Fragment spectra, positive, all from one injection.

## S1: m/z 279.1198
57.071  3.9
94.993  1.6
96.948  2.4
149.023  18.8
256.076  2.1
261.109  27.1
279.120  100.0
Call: Losses from the precursor: H2O to 261.109. Main product ions: 149.023 C8H5O3+, 57.071 C4H9+. Ion C13H20NaO5+, likely [M+Na]+ of C13H20O5; structure open. Observed at 355 s.

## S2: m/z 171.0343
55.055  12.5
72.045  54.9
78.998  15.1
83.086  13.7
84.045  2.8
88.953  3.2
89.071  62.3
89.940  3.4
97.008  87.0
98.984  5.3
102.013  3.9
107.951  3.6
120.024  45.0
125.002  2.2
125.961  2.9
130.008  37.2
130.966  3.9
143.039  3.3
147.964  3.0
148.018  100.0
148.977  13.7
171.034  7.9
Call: No confident formula. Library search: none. Observed at 351 s.

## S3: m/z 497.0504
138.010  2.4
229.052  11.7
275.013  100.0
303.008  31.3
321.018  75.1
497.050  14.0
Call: Composition C21H19Cl2N2O8+; not identified further. Observed at 350 s.

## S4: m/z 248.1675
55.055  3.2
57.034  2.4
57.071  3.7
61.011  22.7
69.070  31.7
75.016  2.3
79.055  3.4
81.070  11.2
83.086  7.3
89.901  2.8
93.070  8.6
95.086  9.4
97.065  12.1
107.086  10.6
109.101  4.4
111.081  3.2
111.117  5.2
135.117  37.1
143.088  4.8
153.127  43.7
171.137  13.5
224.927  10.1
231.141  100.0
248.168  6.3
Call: Losses from the precursor: NH3 to 231.141. Fragment formulas: 153.127 C10H17O+, 135.117 C10H15+, 69.070 C5H9+. Composition C12H26NO2S+; not identified further. Estimated probability 0.98. Observed at 350 s.

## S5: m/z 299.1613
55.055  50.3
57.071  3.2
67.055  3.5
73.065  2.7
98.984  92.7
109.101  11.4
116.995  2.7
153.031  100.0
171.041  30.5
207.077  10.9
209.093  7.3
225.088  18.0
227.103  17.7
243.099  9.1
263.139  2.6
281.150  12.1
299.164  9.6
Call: Main product ions: 153.031 C4H10O4P+, 98.984 H4O4P+, 55.055 C4H7+. Ion C12H28O6P+, likely [M+H]+ of C12H27O6P; structure open. Estimated probability 0.78. Observed at 351 s.
Structure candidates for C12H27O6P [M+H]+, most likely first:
butyl bis(3-hydroxybutyl) phosphate, CCCCOP(=O)(OCCC(C)O)OCCC(C)O, p=0.16
CCCCOP(=O)(OCC(O)CC)OCC(O)CC (in silico), p=0.05
none of these, p=0.79

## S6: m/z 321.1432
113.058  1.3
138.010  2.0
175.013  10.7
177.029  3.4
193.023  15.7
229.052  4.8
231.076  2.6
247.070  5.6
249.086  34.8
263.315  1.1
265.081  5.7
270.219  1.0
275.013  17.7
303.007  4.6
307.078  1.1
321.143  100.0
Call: Losses from the precursor: C4H8 to 265.081. Tentative composition C12H27NaO6P+. This ion alone may not settle the call. Observed at 351 s.

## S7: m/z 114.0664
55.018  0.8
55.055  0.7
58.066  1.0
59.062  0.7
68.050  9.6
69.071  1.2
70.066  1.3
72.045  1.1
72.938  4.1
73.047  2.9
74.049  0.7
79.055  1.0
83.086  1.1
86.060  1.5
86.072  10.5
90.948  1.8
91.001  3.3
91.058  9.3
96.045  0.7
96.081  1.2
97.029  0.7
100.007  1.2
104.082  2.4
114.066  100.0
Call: Losses from the precursor: CO to 86.072. Tentative composition C4H8N3O+. This scan alone may not settle the call. Observed at 348 s.

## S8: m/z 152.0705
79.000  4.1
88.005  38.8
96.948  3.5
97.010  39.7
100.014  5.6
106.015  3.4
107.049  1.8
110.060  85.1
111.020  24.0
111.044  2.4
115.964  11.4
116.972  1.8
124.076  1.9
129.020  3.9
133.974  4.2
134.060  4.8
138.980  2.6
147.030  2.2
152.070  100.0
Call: Losses from the precursor: C2H2O to 110.060. Main product ions: 134.060 C8H8NO+, 110.060 C6H8NO+. Acetaminophen, CC(=O)Nc1ccc(O)cc1; C8H9NO2, [M+H]+. No standard was run. Observed at 356 s.

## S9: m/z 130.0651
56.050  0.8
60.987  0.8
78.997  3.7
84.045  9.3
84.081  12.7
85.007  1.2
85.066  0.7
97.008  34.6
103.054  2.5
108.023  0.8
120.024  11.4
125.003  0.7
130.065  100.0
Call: Composition C9H8N+; not identified further. Observed at 352 s.

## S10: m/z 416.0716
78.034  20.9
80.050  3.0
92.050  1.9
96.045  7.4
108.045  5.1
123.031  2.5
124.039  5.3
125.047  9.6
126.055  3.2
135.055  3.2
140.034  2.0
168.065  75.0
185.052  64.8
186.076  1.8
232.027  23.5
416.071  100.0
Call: Tentative composition C16H16F2N3O6S+. Estimated probability 0.83. Observed at 358 s.

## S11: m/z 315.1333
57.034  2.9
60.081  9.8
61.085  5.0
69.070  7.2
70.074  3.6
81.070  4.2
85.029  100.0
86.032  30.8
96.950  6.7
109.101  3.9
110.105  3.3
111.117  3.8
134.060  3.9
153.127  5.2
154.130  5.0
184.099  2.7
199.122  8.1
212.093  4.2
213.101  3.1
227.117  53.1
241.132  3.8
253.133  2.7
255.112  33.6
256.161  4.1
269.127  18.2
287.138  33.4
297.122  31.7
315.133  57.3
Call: Losses from the precursor: C2H4O2 to 255.112. Composition C17H19N2O4+; not identified further. This scan alone may not settle the call. Observed at 351 s.

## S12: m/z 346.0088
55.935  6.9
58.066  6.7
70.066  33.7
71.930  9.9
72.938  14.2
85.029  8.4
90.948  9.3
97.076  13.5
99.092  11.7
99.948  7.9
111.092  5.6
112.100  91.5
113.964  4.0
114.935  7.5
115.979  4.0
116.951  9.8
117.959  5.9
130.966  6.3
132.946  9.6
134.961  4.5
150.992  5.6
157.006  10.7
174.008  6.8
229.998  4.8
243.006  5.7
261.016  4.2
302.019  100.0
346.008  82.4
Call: Probably not a sample metabolite as such: iron adduct ion, FeC10H14N2O8+. Estimated probability 0.67. Observed at 358 s.

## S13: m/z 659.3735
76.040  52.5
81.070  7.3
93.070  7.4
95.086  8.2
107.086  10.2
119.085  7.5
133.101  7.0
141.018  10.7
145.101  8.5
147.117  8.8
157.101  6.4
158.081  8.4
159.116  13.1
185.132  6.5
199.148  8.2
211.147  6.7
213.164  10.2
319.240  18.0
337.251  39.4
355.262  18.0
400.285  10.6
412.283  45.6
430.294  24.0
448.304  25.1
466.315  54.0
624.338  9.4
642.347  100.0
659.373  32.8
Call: Fragment formulas: 159.116 C12H15+, 141.018 C6H5O4+, 76.040 C2H6NO2+. Composition C32H55N2O12+; not identified further. Estimated probability 0.98. Observed at 352 s.

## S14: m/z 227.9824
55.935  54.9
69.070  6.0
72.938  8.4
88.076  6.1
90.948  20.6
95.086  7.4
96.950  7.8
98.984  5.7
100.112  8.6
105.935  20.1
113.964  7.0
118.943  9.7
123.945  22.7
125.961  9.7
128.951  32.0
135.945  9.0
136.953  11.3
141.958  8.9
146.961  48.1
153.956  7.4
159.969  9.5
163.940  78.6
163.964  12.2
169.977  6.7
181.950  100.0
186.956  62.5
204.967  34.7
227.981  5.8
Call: Likely inorganic or metal-containing ion. Estimated probability 0.80. Observed at 349 s.

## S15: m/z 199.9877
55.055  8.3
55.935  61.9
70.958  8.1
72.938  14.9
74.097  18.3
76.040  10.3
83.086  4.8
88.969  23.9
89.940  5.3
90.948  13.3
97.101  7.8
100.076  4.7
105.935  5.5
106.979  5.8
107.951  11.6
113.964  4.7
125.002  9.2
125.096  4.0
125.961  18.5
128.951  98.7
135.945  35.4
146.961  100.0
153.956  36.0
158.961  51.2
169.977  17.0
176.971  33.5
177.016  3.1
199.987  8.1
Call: Likely inorganic or metal-containing ion. Estimated probability 0.80. Observed at 357 s.

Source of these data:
Organism or sample type: Homo sapiens
Study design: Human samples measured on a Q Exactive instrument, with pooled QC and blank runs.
Method: Q Exactive
Data set: data grenoble-08-06-2020-blabla
MassIVE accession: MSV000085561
